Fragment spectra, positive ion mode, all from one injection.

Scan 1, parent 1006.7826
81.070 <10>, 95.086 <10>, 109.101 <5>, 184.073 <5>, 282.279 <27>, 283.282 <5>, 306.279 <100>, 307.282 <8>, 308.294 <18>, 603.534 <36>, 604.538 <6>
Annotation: Tentative composition C59H109NO9P+. Elutes at 16.5 min.

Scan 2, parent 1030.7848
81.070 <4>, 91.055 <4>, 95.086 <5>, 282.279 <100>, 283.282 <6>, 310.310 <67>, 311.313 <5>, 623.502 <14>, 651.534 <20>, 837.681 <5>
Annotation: Tentative composition C61H109NO9P+. Elutes at 16.5 min.

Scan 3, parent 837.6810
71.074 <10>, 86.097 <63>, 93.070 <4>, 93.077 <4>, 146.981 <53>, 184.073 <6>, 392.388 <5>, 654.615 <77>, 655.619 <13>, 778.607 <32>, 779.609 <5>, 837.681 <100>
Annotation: Composition C47H95N2NaO6P+; not identified further. Likely class: Sphingolipids. Elutes at 16.5 min.
Assigned peaks: 86.097 C5H12N+; 93.070 C7H9+; 392.388 C24H51NNaO+; 837.681 precursor

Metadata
Organism: Homo sapiens
MS platform: Q-Exactive MS
Study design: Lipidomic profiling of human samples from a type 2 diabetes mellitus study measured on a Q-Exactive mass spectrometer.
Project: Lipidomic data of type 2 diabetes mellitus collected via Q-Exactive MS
Tags: metabolomics
